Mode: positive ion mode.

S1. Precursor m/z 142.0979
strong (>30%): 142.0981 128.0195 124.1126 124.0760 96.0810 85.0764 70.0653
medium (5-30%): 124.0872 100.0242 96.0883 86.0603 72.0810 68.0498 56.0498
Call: Likely formula C6H11N3O ([M+H]+, ion C6H12N3O+). RT = 5.4 min

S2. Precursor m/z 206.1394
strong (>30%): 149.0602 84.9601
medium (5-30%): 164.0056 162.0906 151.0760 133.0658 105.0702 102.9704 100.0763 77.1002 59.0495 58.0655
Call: Best ion formula, uncertain: C9H20NO4+. This scan alone may not settle the call. Much of the strong signal is not assigned to this ion. RT = 5.5 min

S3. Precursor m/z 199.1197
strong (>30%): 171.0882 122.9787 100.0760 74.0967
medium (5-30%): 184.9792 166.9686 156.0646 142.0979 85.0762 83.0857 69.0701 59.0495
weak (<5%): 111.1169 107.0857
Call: Likely formula C8H14N4O2 ([M+H]+, ion C8H15N4O2+). RT = 5.4 min.
Fragment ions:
- 171.0882 = C6H11N4O2+
- 156.0646 = C5H8N4O2+•
- 142.0979 = C6H12N3O+
- 100.0760 = C5H10NO+
- 85.0762 = C4H9N2+
- 83.0857 = C6H11+
- 74.0967 = C4H12N+
- 69.0701 = C5H9+
- 59.0495 = C3H7O+

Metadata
Acquired on: Q Exactive
Preparation in this study: Wastewater effluent samples, LC-HRMS/MS on Q Exactive, positive ionisation mode.
Material: wastewater effluent
Method: positive mode LC-MS/MS Q Exactive
Dataset: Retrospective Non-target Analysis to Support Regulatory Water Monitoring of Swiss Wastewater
